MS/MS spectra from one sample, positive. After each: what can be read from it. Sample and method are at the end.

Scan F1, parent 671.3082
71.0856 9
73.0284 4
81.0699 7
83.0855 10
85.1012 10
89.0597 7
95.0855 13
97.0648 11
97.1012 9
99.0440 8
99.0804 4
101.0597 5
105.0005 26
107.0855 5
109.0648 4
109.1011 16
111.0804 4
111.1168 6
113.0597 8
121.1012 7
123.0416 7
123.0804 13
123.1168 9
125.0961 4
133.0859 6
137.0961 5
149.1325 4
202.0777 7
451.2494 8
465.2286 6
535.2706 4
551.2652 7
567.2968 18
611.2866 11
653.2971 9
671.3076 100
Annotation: Neutral losses: H2O to 653.2971, C2H4O2 to 611.2866. By mass alone: 149.1325 C11H17+, 133.0859 C6H13O3+, 125.0961 C8H13O+, 123.1168 C9H15+, 113.0597 C6H9O2+, 111.1168 C8H15+, 111.0804 C7H11O+, 109.1011 C8H13+, 109.0648 C7H9O+, 107.0855 C8H11+, 101.0597 C5H9O2+, 99.0804 C6H11O+, 99.0440 C5H7O2+, 97.1012 C7H13+, 97.0648 C6H9O+, 95.0855 C7H11+, 89.0597 C4H9O2+, 85.1012 C6H13+, 83.0855 C6H11+, 81.0699 C6H9+, 73.0284 C3H5O2+, 71.0856 C5H11+. Formula candidates: C31H52NaO12S+ 0.25. RT = 11.2 min

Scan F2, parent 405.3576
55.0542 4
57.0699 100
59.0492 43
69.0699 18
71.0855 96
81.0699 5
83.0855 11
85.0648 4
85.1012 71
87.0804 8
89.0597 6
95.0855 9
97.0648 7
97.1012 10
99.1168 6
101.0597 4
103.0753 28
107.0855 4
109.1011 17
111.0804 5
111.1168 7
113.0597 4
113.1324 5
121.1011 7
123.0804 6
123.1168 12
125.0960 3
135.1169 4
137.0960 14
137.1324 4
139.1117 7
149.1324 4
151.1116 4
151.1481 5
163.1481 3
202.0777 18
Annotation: Ion C23H49O5+, likely [M+H]+ of C23H48O5; structure open. RT = 11.6 min.
Fragment ions: 55.0542 = C4H7+ | 57.0699 = C4H9+ | 59.0492 = C3H7O+ | 69.0699 = C5H9+ | 71.0855 = C5H11+ | 81.0699 = C6H9+ | 83.0855 = C6H11+ | 85.1012 = C6H13+ | 87.0804 = C5H11O+ | 95.0855 = C7H11+ | 97.0648 = C6H9O+ | 97.1012 = C7H13+ | 99.1168 = C7H15+ | 101.0597 = C5H9O2+ | 103.0753 = C5H11O2+ | 109.1011 = C8H13+ | 111.0804 = C7H11O+ | 111.1168 = C8H15+ | 113.1324 = C8H17+ | 123.1168 = C9H15+ | 137.1324 = C10H17+ | 139.1117 = C9H15O+ | 151.1116 = C10H15O+ | 151.1481 = C11H19+

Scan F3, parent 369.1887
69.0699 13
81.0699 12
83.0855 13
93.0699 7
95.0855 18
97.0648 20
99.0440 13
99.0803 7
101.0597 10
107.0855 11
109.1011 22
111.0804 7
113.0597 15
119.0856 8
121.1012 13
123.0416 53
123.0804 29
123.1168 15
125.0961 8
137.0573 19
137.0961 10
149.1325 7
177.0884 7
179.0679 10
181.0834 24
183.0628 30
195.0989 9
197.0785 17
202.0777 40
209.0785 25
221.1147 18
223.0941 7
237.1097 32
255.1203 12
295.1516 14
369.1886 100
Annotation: Ion C17H30NaO7+, likely [M+Na]+ of C17H30O7; structure open. RT = 11.5 min.
Fragment ions: 69.0699 = C5H9+ | 81.0699 = C6H9+ | 83.0855 = C6H11+ | 93.0699 = C7H9+ | 95.0855 = C7H11+ | 97.0648 = C6H9O+ | 99.0440 = C5H7O2+ | 99.0803 = C6H11O+ | 101.0597 = C5H9O2+ | 107.0855 = C8H11+ | 109.1011 = C8H13+ | 111.0804 = C7H11O+ | 113.0597 = C6H9O2+ | 119.0856 = C9H11+ | 123.0416 = C5H8NaO2+ | 123.1168 = C9H15+ | 125.0961 = C8H13O+ | 137.0573 = C6H10NaO2+ | 149.1325 = C11H17+ | 177.0884 = C9H14NaO2+ | 179.0679 = C8H12NaO3+ | 181.0834 = C8H14NaO3+ | 183.0628 = C7H12NaO4+ | 195.0989 = C9H16NaO3+ | 197.0785 = C8H14NaO4+ | 209.0785 = C9H14NaO4+ | 221.1147 = C11H18NaO3+ | 223.0941 = C10H16NaO4+ | 237.1097 = C11H18NaO4+ | 255.1203 = C11H20NaO5+ | 295.1516 = C14H24NaO5+ (C3H6O2 lost) | 369.1886 = C17H30NaO7+ (precursor)

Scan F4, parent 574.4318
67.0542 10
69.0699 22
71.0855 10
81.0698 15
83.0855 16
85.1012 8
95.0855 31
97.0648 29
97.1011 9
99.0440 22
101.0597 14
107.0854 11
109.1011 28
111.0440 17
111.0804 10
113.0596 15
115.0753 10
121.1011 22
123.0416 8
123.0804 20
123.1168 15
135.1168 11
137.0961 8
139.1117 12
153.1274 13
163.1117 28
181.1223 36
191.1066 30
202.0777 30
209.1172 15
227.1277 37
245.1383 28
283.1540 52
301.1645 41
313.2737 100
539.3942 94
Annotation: Best ion formula, uncertain: C31H60NO8+. RT = 11.4 min.
Fragment ions: 67.0542 = C5H7+ | 69.0699 = C5H9+ | 71.0855 = C5H11+ | 81.0698 = C6H9+ | 83.0855 = C6H11+ | 85.1012 = C6H13+ | 95.0855 = C7H11+ | 97.0648 = C6H9O+ | 97.1011 = C7H13+ | 99.0440 = C5H7O2+ | 101.0597 = C5H9O2+ | 107.0854 = C8H11+ | 109.1011 = C8H13+ | 111.0440 = C6H7O2+ | 111.0804 = C7H11O+ | 113.0596 = C6H9O2+ | 115.0753 = C6H11O2+ | 123.1168 = C9H15+ | 135.1168 = C10H15+ | 139.1117 = C9H15O+ | 153.1274 = C10H17O+ | 163.1117 = C11H15O+ | 181.1223 = C11H17O2+ | 191.1066 = C12H15O2+ | 209.1172 = C12H17O3+ | 227.1277 = C12H19O4+ | 245.1383 = C12H21O5+ | 283.1540 = C15H23O5+ | 301.1645 = C15H25O6+ | 313.2737 = C19H37O3+ | 539.3942 = C31H55O7+ (H2O + NH3 lost)

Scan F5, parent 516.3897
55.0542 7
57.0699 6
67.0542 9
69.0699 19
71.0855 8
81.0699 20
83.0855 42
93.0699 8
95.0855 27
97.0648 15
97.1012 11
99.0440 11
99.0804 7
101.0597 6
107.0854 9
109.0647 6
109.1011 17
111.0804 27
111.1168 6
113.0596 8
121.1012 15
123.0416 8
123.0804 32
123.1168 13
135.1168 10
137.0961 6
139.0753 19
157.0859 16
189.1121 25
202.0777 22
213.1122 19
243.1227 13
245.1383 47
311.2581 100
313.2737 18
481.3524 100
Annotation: Best ion formula, uncertain: C28H54NO7+. RT = 11.4 min.
Fragment ions: 55.0542 = C4H7+ | 57.0699 = C4H9+ | 67.0542 = C5H7+ | 69.0699 = C5H9+ | 71.0855 = C5H11+ | 81.0699 = C6H9+ | 83.0855 = C6H11+ | 93.0699 = C7H9+ | 95.0855 = C7H11+ | 97.0648 = C6H9O+ | 97.1012 = C7H13+ | 99.0440 = C5H7O2+ | 99.0804 = C6H11O+ | 101.0597 = C5H9O2+ | 107.0854 = C8H11+ | 109.0647 = C7H9O+ | 109.1011 = C8H13+ | 111.0804 = C7H11O+ | 111.1168 = C8H15+ | 113.0596 = C6H9O2+ | 123.1168 = C9H15+ | 135.1168 = C10H15+ | 139.0753 = C8H11O2+ | 157.0859 = C8H13O3+ | 189.1121 = C9H17O4+ | 213.1122 = C11H17O4+ | 243.1227 = C12H19O5+ | 245.1383 = C12H21O5+ | 311.2581 = C19H35O3+ | 313.2737 = C19H37O3+ | 481.3524 = C28H49O6+ (H2O + NH3 lost)

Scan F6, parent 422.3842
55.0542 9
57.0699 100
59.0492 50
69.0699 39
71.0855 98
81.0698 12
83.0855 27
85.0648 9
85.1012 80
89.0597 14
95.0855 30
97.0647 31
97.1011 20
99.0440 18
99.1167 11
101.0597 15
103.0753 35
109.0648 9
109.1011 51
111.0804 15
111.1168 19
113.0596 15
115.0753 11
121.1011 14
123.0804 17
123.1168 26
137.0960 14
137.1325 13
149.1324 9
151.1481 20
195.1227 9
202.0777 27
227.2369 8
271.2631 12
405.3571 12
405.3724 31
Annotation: Best ion formula, uncertain: C23H52NO5+. RT = 11.6 min.
Fragment ions: 55.0542 = C4H7+ | 57.0699 = C4H9+ | 59.0492 = C3H7O+ | 69.0699 = C5H9+ | 71.0855 = C5H11+ | 81.0698 = C6H9+ | 83.0855 = C6H11+ | 85.0648 = C5H9O+ | 85.1012 = C6H13+ | 95.0855 = C7H11+ | 97.0647 = C6H9O+ | 97.1011 = C7H13+ | 99.0440 = C5H7O2+ | 99.1167 = C7H15+ | 101.0597 = C5H9O2+ | 103.0753 = C5H11O2+ | 109.0648 = C7H9O+ | 109.1011 = C8H13+ | 111.0804 = C7H11O+ | 111.1168 = C8H15+ | 113.0596 = C6H9O2+ | 115.0753 = C6H11O2+ | 123.1168 = C9H15+ | 137.1325 = C10H17+ | 149.1324 = C11H17+ | 151.1481 = C11H19+ | 195.1227 = C8H19O5+ | 227.2369 = C15H31O+ | 405.3571 = C23H49O5+ (NH3 lost)

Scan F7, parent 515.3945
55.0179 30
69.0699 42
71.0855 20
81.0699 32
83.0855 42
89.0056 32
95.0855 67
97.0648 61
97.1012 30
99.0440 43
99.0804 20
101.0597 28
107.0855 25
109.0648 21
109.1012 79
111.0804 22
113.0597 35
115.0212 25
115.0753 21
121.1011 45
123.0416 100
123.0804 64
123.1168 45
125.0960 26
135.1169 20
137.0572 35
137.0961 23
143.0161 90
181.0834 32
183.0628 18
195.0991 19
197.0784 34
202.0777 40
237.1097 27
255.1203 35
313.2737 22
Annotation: By mass alone: 135.1169 C10H15+, 125.0960 C8H13O+, 123.1168 C9H15+, 115.0753 C6H11O2+, 113.0597 C6H9O2+, 111.0804 C7H11O+, 109.1012 C8H13+, 109.0648 C7H9O+, 107.0855 C8H11+, 101.0597 C5H9O2+, 99.0804 C6H11O+, 99.0440 C5H7O2+, 97.1012 C7H13+, 97.0648 C6H9O+, 95.0855 C7H11+, 83.0855 C6H11+, 81.0699 C6H9+, 71.0855 C5H11+, 69.0699 C5H9+, 55.0179 C3H3O+. RT = 11.3 min

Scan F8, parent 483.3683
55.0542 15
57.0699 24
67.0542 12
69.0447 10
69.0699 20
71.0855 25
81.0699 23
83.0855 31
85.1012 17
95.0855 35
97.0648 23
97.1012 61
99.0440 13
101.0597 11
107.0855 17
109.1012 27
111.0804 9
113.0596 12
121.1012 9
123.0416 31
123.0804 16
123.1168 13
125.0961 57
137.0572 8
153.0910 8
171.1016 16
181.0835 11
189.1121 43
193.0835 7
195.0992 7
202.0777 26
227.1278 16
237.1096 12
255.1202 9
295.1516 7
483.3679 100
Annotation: Formula candidates: C28H51O6+ 0.85. Top candidate: [M+H]+ of C28H50O6. If C28H51O6+: peaks explained: 227.1278 C12H19O4+, 189.1121 C9H17O4+, 171.1016 C9H15O3+, 153.0910 C9H13O2+, 125.0961 C8H13O+, 123.1168 C9H15+, 113.0596 C6H9O2+, 111.0804 C7H11O+, 109.1012 C8H13+, 107.0855 C8H11+, 101.0597 C5H9O2+, 99.0440 C5H7O2+, 97.1012 C7H13+, 97.0648 C6H9O+, 95.0855 C7H11+, 85.1012 C6H13+, 83.0855 C6H11+, 81.0699 C6H9+, 71.0855 C5H11+, 69.0699 C5H9+, 67.0542 C5H7+, 57.0699 C4H9+, 55.0542 C4H7+. RT = 11.5 min

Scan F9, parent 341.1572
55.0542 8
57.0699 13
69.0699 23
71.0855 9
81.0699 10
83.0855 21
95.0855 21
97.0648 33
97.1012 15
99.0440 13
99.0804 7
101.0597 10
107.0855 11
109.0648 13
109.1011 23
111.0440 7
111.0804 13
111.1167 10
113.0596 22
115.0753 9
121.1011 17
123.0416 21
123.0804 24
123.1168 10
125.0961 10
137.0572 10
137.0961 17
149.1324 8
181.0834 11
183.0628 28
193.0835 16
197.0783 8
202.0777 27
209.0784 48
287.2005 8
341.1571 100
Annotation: Best ion formula, uncertain: C15H26NaO7+. This ion alone may not settle the call. RT = 11.5 min.
Fragment ions: 55.0542 = C4H7+ | 57.0699 = C4H9+ | 69.0699 = C5H9+ | 71.0855 = C5H11+ | 81.0699 = C6H9+ | 83.0855 = C6H11+ | 95.0855 = C7H11+ | 97.0648 = C6H9O+ | 97.1012 = C7H13+ | 99.0440 = C5H7O2+ | 99.0804 = C6H11O+ | 101.0597 = C5H9O2+ | 107.0855 = C8H11+ | 109.0648 = C7H9O+ | 109.1011 = C8H13+ | 111.0440 = C6H7O2+ | 111.0804 = C7H11O+ | 111.1167 = C8H15+ | 113.0596 = C6H9O2+ | 115.0753 = C6H11O2+ | 123.0416 = C5H8NaO2+ | 123.1168 = C9H15+ | 125.0961 = C8H13O+ | 137.0572 = C6H10NaO2+ | 149.1324 = C11H17+ | 181.0834 = C8H14NaO3+ | 183.0628 = C7H12NaO4+ | 193.0835 = C9H14NaO3+ | 197.0783 = C8H14NaO4+ | 209.0784 = C9H14NaO4+ | 341.1571 = C15H26NaO7+ (precursor)

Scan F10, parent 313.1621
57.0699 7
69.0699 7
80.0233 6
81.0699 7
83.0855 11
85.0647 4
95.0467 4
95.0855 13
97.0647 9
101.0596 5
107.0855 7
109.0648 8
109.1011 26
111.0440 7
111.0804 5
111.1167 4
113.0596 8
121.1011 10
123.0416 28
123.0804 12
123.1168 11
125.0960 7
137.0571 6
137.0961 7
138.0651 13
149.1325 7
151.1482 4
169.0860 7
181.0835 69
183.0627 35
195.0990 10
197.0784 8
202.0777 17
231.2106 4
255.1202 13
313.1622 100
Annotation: Ion C14H26NaO6+, likely [M+Na]+ of C14H26O6; structure open. RT = 11.5 min.
Fragment ions: 57.0699 = C4H9+ | 69.0699 = C5H9+ | 81.0699 = C6H9+ | 83.0855 = C6H11+ | 85.0647 = C5H9O+ | 95.0467 = C4H8NaO+ | 95.0855 = C7H11+ | 97.0647 = C6H9O+ | 101.0596 = C5H9O2+ | 107.0855 = C8H11+ | 109.0648 = C7H9O+ | 109.1011 = C8H13+ | 111.0440 = C6H7O2+ | 111.0804 = C7H11O+ | 111.1167 = C8H15+ | 113.0596 = C6H9O2+ | 123.0416 = C5H8NaO2+ | 123.1168 = C9H15+ | 125.0960 = C8H13O+ | 137.0571 = C6H10NaO2+ | 149.1325 = C11H17+ | 151.1482 = C11H19+ | 169.0860 = C9H13O3+ | 181.0835 = C8H14NaO3+ | 183.0627 = C7H12NaO4+ | 195.0990 = C9H16NaO3+ | 197.0784 = C8H14NaO4+ | 255.1202 = C11H20NaO5+ (C3H6O lost) | 313.1622 = C14H26NaO6+ (precursor)

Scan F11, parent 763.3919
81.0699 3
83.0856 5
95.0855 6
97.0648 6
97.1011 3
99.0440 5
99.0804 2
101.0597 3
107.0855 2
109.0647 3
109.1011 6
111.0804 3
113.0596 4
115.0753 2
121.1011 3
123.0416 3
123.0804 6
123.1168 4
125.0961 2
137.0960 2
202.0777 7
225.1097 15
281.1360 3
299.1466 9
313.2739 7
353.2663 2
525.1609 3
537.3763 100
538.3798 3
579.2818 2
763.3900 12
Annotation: Best ion formula, uncertain: C35H64NaO14S+. RT = 11.2 min.
Fragment ions: 83.0856 = C6H11+ | 95.0855 = C7H11+ | 97.0648 = C6H9O+ | 99.0440 = C5H7O2+ | 109.1011 = C8H13+ | 123.1168 = C9H15+ | 225.1097 = C10H18NaO4+ | 313.2739 = C19H37O3+ | 537.3763 = C29H54NaO7+ | 763.3900 = C35H64NaO14S+ (precursor)

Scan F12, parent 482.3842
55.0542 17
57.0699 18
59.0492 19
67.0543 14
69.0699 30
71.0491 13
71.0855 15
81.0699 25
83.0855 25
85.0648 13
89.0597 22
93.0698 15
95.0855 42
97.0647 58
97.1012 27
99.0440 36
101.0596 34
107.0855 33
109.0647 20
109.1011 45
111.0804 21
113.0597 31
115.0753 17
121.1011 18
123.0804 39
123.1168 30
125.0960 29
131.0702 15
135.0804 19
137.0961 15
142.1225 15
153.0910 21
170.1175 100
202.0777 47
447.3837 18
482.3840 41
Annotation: By mass alone: 170.1175 C9H16NO2+, 153.0910 C9H13O2+, 142.1225 C8H16NO+, 135.0804 C9H11O+, 131.0702 C6H11O3+, 125.0960 C8H13O+, 123.1168 C9H15+, 115.0753 C6H11O2+, 113.0597 C6H9O2+, 111.0804 C7H11O+, 109.1011 C8H13+, 109.0647 C7H9O+, 107.0855 C8H11+, 101.0596 C5H9O2+, 99.0440 C5H7O2+, 97.1012 C7H13+, 97.0647 C6H9O+, 95.0855 C7H11+, 93.0698 C7H9+, 89.0597 C4H9O2+, 85.0648 C5H9O+, 83.0855 C6H11+, 81.0699 C6H9+, 71.0855 C5H11+, 71.0491 C4H7O+, 69.0699 C5H9+, 67.0543 C5H7+, 59.0492 C3H7O+, 57.0699 C4H9+, 55.0542 C4H7+. RT = 11.2 min

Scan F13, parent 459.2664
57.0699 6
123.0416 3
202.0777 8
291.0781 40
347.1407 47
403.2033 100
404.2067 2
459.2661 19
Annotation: Best ion formula, uncertain: C27H40O4P+. RT = 11.4 min.
Fragment ions: 57.0699 = C4H9+ | 291.0781 = C15H16O4P+ | 347.1407 = C19H24O4P+ | 403.2033 = C23H32O4P+ (C4H8 lost) | 459.2661 = C27H40O4P+ (precursor)

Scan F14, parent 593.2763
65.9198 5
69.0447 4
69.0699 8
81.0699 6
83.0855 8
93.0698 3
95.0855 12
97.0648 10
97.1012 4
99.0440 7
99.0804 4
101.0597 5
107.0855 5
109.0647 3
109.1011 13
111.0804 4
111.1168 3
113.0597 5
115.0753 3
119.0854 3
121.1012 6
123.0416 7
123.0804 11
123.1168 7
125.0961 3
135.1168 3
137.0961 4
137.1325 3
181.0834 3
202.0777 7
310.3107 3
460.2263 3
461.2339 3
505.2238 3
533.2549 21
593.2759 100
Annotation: Neutral losses: C2H4O2 to 533.2549, C5H8O4 to 461.2339. By mass alone: 137.1325 C10H17+, 135.1168 C10H15+, 125.0961 C8H13O+, 123.1168 C9H15+, 119.0854 C9H11+, 115.0753 C6H11O2+, 113.0597 C6H9O2+, 111.1168 C8H15+, 111.0804 C7H11O+, 109.1011 C8H13+, 109.0647 C7H9O+, 107.0855 C8H11+, 101.0597 C5H9O2+, 99.0804 C6H11O+, 99.0440 C5H7O2+, 97.1012 C7H13+, 97.0648 C6H9O+, 95.0855 C7H11+, 93.0698 C7H9+, 83.0855 C6H11+, 81.0699 C6H9+, 69.0699 C5H9+, 69.0447 C3H5N2+. Formula candidates: C22H45N2O16+ 0.17. RT = 11.3 min

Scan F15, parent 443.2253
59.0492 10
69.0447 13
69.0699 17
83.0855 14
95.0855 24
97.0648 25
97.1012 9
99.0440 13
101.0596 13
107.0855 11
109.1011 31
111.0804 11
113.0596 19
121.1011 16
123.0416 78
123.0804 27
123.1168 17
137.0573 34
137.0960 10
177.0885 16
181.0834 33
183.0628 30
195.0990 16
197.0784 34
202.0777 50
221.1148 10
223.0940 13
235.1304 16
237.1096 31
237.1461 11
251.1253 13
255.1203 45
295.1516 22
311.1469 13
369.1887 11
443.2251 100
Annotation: Ion C20H36NaO9+, likely [M+Na]+ of C20H36O9; structure open. RT = 11.5 min.
Fragment ions: 59.0492 = C3H7O+ | 69.0699 = C5H9+ | 83.0855 = C6H11+ | 95.0855 = C7H11+ | 97.0648 = C6H9O+ | 97.1012 = C7H13+ | 99.0440 = C5H7O2+ | 101.0596 = C5H9O2+ | 107.0855 = C8H11+ | 109.1011 = C8H13+ | 111.0804 = C7H11O+ | 113.0596 = C6H9O2+ | 123.0416 = C5H8NaO2+ | 123.1168 = C9H15+ | 137.0573 = C6H10NaO2+ | 177.0885 = C9H14NaO2+ | 181.0834 = C8H14NaO3+ | 183.0628 = C7H12NaO4+ | 195.0990 = C9H16NaO3+ | 197.0784 = C8H14NaO4+ | 221.1148 = C11H18NaO3+ | 223.0940 = C10H16NaO4+ | 235.1304 = C12H20NaO3+ | 237.1096 = C11H18NaO4+ | 237.1461 = C12H22NaO3+ | 251.1253 = C12H20NaO4+ | 255.1203 = C11H20NaO5+ | 295.1516 = C14H24NaO5+ | 311.1469 = C14H24NaO6+ | 369.1887 = C17H30NaO7+ (C3H6O2 lost) | 443.2251 = C20H36NaO9+ (precursor)

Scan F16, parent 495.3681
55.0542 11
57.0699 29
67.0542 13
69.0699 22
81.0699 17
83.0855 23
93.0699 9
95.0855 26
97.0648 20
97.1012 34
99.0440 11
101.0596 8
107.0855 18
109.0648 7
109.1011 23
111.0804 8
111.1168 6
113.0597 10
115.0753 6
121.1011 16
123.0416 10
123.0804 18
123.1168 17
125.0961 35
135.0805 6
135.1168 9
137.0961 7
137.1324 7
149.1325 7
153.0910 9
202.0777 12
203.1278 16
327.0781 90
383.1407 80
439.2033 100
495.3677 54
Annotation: By mass alone: 153.0910 C9H13O2+, 149.1325 C11H17+, 137.1324 C10H17+, 135.1168 C10H15+, 135.0805 C9H11O+, 125.0961 C8H13O+, 123.1168 C9H15+, 115.0753 C6H11O2+, 113.0597 C6H9O2+, 111.1168 C8H15+, 111.0804 C7H11O+, 109.1011 C8H13+, 109.0648 C7H9O+, 107.0855 C8H11+, 101.0596 C5H9O2+, 99.0440 C5H7O2+, 97.1012 C7H13+, 97.0648 C6H9O+, 95.0855 C7H11+, 93.0699 C7H9+, 83.0855 C6H11+, 81.0699 C6H9+, 69.0699 C5H9+, 67.0542 C5H7+, 57.0699 C4H9+, 55.0542 C4H7+. RT = 11.6 min

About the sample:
Instrument: Orbitrap Exploris 120
Preparation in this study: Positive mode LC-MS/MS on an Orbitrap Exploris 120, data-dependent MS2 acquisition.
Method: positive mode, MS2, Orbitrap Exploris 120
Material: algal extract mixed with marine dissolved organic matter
Study: DOM Interlab LCMS Study - Lab 19
